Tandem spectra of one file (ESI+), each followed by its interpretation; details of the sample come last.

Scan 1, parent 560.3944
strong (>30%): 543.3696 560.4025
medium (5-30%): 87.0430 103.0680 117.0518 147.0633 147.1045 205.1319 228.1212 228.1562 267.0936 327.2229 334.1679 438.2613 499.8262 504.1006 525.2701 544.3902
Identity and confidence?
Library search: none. Formula: undetermined. Neutral losses: NH3 to 543.3696. By mass alone: 87.0430 C4H7O2+. Eluted at 3.9 min.

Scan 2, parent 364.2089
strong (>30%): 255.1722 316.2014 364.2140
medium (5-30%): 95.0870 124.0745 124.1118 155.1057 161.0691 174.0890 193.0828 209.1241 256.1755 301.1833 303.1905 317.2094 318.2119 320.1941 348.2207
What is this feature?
Best ion formula, uncertain: C20H30NO5+. A better scan would help confirm this. Eluted at 4.2 min.

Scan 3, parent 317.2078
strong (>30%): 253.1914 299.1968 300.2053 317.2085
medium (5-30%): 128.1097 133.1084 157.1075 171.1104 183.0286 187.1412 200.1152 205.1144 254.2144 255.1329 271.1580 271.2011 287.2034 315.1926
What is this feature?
Ion formula C20H29O3+; adduct and structure open. A better scan would help confirm this. Some main peaks are unassigned, so the spectrum may be mixed. Eluted at 4.4 min.

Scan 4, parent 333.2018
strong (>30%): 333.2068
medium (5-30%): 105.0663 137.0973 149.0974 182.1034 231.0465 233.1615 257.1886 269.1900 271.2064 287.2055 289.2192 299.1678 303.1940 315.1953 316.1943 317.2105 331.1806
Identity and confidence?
Ion formula C20H29O4+; adduct and structure open. A better scan would help confirm this. Eluted at 4.4 min.

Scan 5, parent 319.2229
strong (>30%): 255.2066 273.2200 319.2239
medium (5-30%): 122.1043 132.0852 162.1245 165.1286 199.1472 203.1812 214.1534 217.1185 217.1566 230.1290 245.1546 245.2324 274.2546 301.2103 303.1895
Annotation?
Ion formula C20H31O3+; adduct and structure open. A better scan would help confirm this. Eluted at 4.2 min.

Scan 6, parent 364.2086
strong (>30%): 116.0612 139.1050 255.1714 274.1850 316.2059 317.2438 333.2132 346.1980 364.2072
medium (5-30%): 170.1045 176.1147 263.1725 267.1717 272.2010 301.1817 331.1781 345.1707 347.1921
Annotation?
Best ion formula, uncertain: C20H30NO5+. A better scan would help confirm this. Eluted at 4.2 min.

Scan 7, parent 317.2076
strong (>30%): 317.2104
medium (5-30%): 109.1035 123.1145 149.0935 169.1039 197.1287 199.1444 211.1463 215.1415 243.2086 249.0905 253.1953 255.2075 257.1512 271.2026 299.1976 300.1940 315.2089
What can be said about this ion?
Ion formula C20H29O3+; adduct and structure open. A better scan would help confirm this. Eluted at 4.5 min.

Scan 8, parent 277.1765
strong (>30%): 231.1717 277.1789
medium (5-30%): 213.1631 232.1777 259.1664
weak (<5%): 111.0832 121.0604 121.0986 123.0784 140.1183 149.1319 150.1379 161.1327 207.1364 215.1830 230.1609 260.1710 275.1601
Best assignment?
Ion formula C17H25O3+; adduct and structure open. A better scan would help confirm this. Confidence 0.91. Eluted at 4.3 min.
Peak assignments: 123.0784 C8H11O+; 149.1319 C11H17+; 161.1327 C12H17+; 207.1364 C13H19O2+; 213.1631 C16H21+; 231.1717 C16H23O+; 259.1664 C17H23O2+; 277.1789 C17H25O3+ (precursor)

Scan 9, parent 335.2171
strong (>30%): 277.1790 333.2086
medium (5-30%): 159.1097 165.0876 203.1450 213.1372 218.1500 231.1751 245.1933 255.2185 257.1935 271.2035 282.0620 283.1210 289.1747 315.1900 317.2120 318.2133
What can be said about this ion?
Best ion formula, uncertain: C20H31O4+. A better scan would help confirm this. Eluted at 4.3 min.

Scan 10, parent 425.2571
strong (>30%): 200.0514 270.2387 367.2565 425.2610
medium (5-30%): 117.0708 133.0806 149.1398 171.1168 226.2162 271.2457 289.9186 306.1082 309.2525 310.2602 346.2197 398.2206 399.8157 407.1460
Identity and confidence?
Best ion formula, uncertain: C20H38N2NaO6+. A better scan would help confirm this. Confidence 0.73. Eluted at 4.5 min.
Peak assignments: 117.0708 C9H9+; 171.1168 C13H15+; 226.2162 C14H28NO+; 425.2610 C20H38N2NaO6+ (precursor)
Possible structures for C20H38N2O6 [M+Na]+ (probability): CCCCCCCCCCCC(=O)N(CCO)CCN(CC(=O)O)CC(=O)O (0.29); CCCCCCCCCCCCN(CCN(CC(=O)O)CC(=O)O)CC(=O)O (0.04); none of these (0.67)

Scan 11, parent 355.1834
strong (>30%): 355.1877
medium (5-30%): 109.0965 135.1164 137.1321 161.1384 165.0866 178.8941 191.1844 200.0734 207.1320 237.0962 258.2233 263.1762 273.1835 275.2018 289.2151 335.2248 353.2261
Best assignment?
Best ion formula, uncertain: C20H28NaO4+. This ion alone may not settle the call. Eluted at 4.4 min.

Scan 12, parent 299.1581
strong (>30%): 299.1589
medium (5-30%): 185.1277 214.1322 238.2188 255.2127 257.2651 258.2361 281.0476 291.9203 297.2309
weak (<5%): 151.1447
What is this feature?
Best ion formula, uncertain: C17H24NaO3+. This ion alone may not settle the call. Eluted at 4.3 min.

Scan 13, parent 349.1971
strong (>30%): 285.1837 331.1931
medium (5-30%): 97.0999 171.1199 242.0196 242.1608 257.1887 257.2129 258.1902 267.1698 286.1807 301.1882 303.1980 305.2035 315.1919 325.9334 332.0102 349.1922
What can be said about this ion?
Ion formula C20H29O5+; adduct and structure open. A better scan would help confirm this. Eluted at 4.0 min.

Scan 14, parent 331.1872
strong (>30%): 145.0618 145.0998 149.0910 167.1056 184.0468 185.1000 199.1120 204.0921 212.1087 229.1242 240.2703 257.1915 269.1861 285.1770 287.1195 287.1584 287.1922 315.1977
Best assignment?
Best ion formula, uncertain: C20H27O4+. A better scan would help confirm this. Eluted at 4.4 min.

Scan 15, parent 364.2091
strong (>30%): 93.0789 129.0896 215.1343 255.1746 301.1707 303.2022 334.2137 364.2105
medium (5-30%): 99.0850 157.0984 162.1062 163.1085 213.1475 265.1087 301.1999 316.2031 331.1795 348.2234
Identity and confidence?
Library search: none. Formula: undetermined. Neutral losses: CH4S to 316.2031. Eluted at 4.3 min.

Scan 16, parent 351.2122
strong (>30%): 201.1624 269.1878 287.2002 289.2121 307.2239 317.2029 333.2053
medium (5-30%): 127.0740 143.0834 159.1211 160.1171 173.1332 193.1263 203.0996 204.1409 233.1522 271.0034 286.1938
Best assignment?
Ion formula C20H31O5+; adduct and structure open. A better scan would help confirm this. Eluted at 4.5 min.

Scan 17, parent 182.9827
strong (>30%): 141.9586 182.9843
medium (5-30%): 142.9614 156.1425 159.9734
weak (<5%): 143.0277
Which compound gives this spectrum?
Reads as inorganic or metal-containing ion. Confidence 0.80. Eluted at 4.2 min.

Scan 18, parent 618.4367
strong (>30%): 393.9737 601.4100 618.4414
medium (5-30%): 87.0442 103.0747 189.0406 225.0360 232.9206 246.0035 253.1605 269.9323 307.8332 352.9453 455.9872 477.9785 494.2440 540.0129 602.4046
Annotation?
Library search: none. Formula: undetermined. Neutral losses: NH3 to 601.4100. By mass alone: 87.0442 C4H7O2+. Eluted at 4.2 min.

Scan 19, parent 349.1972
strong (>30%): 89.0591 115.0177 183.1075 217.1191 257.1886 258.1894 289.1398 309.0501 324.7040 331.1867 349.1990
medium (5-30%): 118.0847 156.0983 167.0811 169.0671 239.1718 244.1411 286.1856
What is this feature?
Best ion formula, uncertain: C20H29O5+. A better scan would help confirm this. Some main peaks are unassigned, so the spectrum may be mixed. Eluted at 4.0 min.

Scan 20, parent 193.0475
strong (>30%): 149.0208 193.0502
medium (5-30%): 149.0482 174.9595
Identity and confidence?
Best ion formula, uncertain: C10H9O4+. A better scan would help confirm this. Eluted at 4.1 min.

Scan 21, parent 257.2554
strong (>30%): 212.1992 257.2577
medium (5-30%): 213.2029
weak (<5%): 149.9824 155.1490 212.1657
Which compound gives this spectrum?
Best ion formula, uncertain: C15H33N2O+. Confidence 0.67. Eluted at 4.0 min.
Peak assignments: 212.1992 C13H26NO+; 257.2577 C15H33N2O+ (precursor)
Possible structures for C15H32N2O [M+H]+ (probability): N-[3-(ethylamino)propyl]decanamide, CCCCCCCCCC(=O)NCCCNCC (0.05); N-[3-(dimethylamino)propyl]decanamide, CCCCCCCCCC(=O)NCCCN(C)C (0.04); N-[2-(dimethylamino)ethyl]undecanamide, CCCCCCCCCCC(=O)NCCN(C)C (0.04); none of these (0.87)

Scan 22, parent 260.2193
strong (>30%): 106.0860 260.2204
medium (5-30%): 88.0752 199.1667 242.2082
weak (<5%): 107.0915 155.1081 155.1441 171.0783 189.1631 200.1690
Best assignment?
Likely N,N-bis(2-hydroxyethyl)decanamide, CCCCCCCCCC(=O)N(CCO)CCO (C14H29NO3, [M+H]+). Likely class: Fatty Acyls. Confidence 0.77. Eluted at 4.5 min.
Peak assignments: 88.0752 C4H10NO+; 106.0860 C4H12NO2+; 189.1631 C14H21+; 199.1667 C12H23O2+; 242.2082 C14H28NO2+; 260.2204 C14H30NO3+ (precursor)
Possible structures for C14H29NO3 [M+H]+ (probability): N,N-bis(2-hydroxyethyl)decanamide, CCCCCCCCCC(=O)N(CCO)CCO (0.77); none of these (0.23)

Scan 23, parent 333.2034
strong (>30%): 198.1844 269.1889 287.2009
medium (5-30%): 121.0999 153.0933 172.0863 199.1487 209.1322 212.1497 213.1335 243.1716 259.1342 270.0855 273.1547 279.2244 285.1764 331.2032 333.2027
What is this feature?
Ion formula C20H29O4+; adduct and structure open. A better scan would help confirm this. Eluted at 4.2 min.

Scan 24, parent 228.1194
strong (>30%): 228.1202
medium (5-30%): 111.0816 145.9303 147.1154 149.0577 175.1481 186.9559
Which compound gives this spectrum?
Ion formula C9H19NNaO4+; adduct and structure open. This ion alone may not settle the call. Eluted at 4.1 min.

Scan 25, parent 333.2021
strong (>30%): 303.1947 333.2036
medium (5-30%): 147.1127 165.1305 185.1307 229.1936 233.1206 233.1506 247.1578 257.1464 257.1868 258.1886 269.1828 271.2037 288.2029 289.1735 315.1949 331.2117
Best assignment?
Ion formula C20H29O4+; adduct and structure open. A better scan would help confirm this. Eluted at 4.4 min.

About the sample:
Source: Homo sapiens
MS platform: maXis
Preparation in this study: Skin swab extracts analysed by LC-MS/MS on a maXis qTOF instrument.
Sample metadata: material: skin swab extract
Dataset: skin swabs
Keywords: skin swabs, lesions
